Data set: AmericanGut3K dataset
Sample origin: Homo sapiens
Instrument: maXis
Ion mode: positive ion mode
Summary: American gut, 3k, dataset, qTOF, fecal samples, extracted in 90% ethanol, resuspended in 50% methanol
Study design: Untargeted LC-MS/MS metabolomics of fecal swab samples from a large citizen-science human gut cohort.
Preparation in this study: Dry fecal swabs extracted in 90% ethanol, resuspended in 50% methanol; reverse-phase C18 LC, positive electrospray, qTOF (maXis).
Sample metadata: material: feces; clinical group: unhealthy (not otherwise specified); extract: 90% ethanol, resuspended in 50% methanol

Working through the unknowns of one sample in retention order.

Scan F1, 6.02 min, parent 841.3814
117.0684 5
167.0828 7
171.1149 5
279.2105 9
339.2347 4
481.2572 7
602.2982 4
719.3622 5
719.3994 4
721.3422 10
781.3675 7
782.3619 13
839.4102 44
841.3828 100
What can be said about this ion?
Ion formula probably C41H54N8NaO10+. This scan alone may not settle the call. (p = 0.67).
Peaks:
- 279.2105 = C21H27+
- 719.3994 = C39H52N8NaO4+
- 782.3619 = C40H51N6NaO9+•
- 841.3828 = precursor

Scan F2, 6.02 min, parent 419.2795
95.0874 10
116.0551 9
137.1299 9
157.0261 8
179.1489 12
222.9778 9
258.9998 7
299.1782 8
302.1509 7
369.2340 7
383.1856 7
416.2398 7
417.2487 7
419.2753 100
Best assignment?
Ion formula probably C25H39O5+. This scan alone may not settle the call.

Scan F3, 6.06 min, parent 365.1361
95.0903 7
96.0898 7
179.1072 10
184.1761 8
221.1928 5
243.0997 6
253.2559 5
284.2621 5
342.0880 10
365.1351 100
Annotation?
The ion is C20H22NaO5+. Another ion of the same compound would help confirm this.

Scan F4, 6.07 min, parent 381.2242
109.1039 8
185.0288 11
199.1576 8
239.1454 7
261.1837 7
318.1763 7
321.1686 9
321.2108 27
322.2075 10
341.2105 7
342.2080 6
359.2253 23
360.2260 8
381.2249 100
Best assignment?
Ion formula probably C19H34NaO6+. This scan alone may not settle the call.

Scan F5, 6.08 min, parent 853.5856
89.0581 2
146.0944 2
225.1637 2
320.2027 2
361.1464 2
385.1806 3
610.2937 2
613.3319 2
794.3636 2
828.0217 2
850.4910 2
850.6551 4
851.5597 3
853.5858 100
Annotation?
Ion formula probably C42H86NaO15+. Another ion of the same compound would help confirm this.

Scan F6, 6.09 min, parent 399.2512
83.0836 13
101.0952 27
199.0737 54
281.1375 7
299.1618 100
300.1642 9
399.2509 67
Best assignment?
[M+H]+ of C18H39O7P, probably Tri(butoxyethyl)phosphate, CCCCOCCOP(=O)(OCCOCCCC)OCCOCCCC. Class: Organic phosphoric acids and derivatives. This scan alone may not settle the call. (p = 0.89).
Peaks:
- 101.0952 = C6H13O+
- 299.1618 = C12H28O6P+
- 399.2509 = precursor
Ranked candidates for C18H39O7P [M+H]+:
- 0.89 Tri(butoxyethyl)phosphate, CCCCOCCOP(=O)(OCCOCCCC)OCCOCCCC
- 0.11 other

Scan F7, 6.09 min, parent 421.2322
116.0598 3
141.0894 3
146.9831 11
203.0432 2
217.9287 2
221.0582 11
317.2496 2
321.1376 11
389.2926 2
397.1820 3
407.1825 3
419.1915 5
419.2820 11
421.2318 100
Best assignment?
The ion is C18H39NaO7P+.

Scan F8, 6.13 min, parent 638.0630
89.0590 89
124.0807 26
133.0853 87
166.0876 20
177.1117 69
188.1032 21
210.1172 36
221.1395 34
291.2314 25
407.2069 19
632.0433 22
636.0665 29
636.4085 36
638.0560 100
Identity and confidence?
Small ions: 89.0590 C4H9O2+. Commonly read as 89.0590 (polyethylene glycol unit), though other structures fit.

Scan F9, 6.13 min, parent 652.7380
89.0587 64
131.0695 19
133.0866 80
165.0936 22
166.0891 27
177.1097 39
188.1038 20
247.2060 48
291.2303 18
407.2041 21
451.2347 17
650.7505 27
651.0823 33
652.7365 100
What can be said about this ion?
Small ions: 133.0866 C6H13O3+, 89.0587 C4H9O2+. Commonly read as 133.0866 (polyethylene glycol unit), 89.0587 (polyethylene glycol unit), though other structures fit.

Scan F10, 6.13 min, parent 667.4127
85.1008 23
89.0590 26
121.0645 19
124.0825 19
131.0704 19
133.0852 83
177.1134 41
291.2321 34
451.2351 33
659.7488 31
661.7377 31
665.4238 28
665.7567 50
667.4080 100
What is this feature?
Small ions: 131.0704 C6H11O3+, 89.0590 C4H9O2+, 85.1008 C6H13+. Commonly read as 89.0590 (polyethylene glycol unit), though other structures fit.

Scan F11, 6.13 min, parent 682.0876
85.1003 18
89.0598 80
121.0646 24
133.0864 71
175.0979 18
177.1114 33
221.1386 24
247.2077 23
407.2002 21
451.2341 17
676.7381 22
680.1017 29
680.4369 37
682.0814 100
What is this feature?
Small ions: 133.0864 C6H13O3+, 89.0598 C4H9O2+, 85.1003 C6H13+. Commonly read as 133.0864 (polyethylene glycol unit), 89.0598 (polyethylene glycol unit), though other structures fit.

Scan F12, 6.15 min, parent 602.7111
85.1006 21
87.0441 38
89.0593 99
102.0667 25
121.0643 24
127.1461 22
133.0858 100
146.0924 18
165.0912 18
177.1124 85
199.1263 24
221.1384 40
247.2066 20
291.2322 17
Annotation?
Small ions: 89.0593 C4H9O2+, 87.0441 C4H7O2+, 85.1006 C6H13+. Commonly read as 89.0593 (polyethylene glycol unit), though other structures fit.

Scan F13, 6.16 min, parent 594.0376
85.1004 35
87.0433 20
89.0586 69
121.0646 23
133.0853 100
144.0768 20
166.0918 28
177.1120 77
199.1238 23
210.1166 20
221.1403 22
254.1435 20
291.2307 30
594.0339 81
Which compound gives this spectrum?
Small ions: 89.0586 C4H9O2+, 87.0433 C4H7O2+, 85.1004 C6H13+. Commonly read as 89.0586 (polyethylene glycol unit), though other structures fit.

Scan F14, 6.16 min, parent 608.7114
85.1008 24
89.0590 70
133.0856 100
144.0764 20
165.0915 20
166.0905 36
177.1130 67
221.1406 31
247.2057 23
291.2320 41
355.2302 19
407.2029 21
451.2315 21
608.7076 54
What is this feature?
Small ions: 165.0915 C10H13O2+, 89.0590 C4H9O2+, 85.1008 C6H13+. Commonly read as 89.0590 (polyethylene glycol unit), though other structures fit.

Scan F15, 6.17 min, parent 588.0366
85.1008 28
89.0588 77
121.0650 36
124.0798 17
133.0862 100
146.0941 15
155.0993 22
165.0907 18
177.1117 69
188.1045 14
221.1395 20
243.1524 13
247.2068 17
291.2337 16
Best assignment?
Small ions: 133.0862 C6H13O3+, 121.0650 C8H9O+, 89.0588 C4H9O2+, 85.1008 C6H13+. Commonly read as 133.0862 (polyethylene glycol unit), 89.0588 (polyethylene glycol unit), though other structures fit.

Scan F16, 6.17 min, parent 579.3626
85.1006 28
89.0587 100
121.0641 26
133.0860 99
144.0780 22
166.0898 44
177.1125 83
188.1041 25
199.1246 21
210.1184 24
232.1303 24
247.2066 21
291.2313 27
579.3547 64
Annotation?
Small ions: 133.0860 C6H13O3+, 89.0587 C4H9O2+, 85.1006 C6H13+. Commonly read as 133.0860 (polyethylene glycol unit), 89.0587 (polyethylene glycol unit), though other structures fit.

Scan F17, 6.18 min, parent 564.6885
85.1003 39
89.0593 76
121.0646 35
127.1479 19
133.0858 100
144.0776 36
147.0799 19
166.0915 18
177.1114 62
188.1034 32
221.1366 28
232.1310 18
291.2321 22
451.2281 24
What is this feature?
Small ions: 127.1479 C9H19+, 89.0593 C4H9O2+, 85.1003 C6H13+. Commonly read as 89.0593 (polyethylene glycol unit), though other structures fit.

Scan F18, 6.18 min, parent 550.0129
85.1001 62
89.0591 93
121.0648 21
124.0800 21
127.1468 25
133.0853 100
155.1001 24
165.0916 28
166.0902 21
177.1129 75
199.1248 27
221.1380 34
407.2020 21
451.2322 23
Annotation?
Small ions: 165.0916 C10H13O2+, 127.1468 C9H19+, 121.0648 C8H9O+, 89.0591 C4H9O2+, 85.1001 C6H13+. Commonly read as 89.0591 (polyethylene glycol unit), though other structures fit.

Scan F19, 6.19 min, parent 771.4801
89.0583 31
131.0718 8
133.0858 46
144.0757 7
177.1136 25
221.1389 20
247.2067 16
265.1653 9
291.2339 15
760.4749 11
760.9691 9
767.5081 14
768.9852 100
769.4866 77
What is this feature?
Small ions: 144.0757 C5H10N3O2+.

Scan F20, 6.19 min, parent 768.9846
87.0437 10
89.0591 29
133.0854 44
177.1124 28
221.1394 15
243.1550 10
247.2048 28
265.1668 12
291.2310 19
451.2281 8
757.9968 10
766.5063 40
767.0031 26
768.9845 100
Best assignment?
Small ions: 89.0591 C4H9O2+, 87.0437 C4H7O2+. Commonly read as 89.0591 (polyethylene glycol unit), though other structures fit.

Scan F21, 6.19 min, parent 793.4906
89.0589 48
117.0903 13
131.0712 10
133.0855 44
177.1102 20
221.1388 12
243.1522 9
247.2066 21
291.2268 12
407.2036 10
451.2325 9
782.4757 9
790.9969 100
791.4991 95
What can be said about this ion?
Small ions: 89.0589 C4H9O2+. Commonly read as 89.0589 (polyethylene glycol unit), though other structures fit.

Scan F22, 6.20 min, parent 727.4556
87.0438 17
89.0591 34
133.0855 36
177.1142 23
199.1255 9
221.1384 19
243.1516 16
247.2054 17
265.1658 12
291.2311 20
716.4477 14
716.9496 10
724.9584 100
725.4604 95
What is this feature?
Small ions: 89.0591 C4H9O2+, 87.0438 C4H7O2+. Commonly read as 89.0591 (polyethylene glycol unit), though other structures fit.

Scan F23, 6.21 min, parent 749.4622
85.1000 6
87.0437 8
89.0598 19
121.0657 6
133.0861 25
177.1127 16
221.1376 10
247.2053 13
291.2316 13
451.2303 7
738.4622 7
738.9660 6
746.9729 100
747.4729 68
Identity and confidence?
Small ions: 133.0861 C6H13O3+, 89.0598 C4H9O2+, 87.0437 C4H7O2+, 85.1000 C6H13+. Commonly read as 133.0861 (polyethylene glycol unit), 89.0598 (polyethylene glycol unit), though other structures fit.

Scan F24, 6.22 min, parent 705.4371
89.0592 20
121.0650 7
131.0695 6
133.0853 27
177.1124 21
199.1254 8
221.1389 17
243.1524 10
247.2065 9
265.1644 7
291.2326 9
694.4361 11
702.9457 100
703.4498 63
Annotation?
Small ions: 121.0650 C8H9O+, 89.0592 C4H9O2+. Commonly read as 89.0592 (polyethylene glycol unit), though other structures fit.

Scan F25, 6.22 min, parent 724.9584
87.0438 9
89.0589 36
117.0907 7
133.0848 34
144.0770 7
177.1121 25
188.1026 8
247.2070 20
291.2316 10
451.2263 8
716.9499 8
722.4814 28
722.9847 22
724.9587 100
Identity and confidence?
Small ions: 89.0589 C4H9O2+, 87.0438 C4H7O2+. Commonly read as 89.0589 (polyethylene glycol unit), though other structures fit.

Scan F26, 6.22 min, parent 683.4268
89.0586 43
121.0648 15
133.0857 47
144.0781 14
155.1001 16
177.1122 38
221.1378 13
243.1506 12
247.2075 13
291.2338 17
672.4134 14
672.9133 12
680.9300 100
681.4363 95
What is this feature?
Small ions: 89.0586 C4H9O2+. Commonly read as 89.0586 (polyethylene glycol unit), though other structures fit.

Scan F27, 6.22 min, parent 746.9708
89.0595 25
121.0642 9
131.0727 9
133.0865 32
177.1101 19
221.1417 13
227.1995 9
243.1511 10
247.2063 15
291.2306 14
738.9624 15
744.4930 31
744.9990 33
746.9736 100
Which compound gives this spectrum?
Small ions: 133.0865 C6H13O3+, 89.0595 C4H9O2+. Commonly read as 133.0865 (polyethylene glycol unit), 89.0595 (polyethylene glycol unit), though other structures fit.

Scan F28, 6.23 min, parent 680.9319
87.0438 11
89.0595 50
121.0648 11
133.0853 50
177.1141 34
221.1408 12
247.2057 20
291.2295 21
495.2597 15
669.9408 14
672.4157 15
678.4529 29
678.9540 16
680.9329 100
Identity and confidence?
Small ions: 121.0648 C8H9O+, 89.0595 C4H9O2+, 87.0438 C4H7O2+. Commonly read as 89.0595 (polyethylene glycol unit), though other structures fit.

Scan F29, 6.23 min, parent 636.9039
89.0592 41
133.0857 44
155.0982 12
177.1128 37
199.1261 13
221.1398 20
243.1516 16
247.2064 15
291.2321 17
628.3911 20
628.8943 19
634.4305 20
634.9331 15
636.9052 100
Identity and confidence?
Small ions: 89.0592 C4H9O2+. Commonly read as 89.0592 (polyethylene glycol unit), though other structures fit.
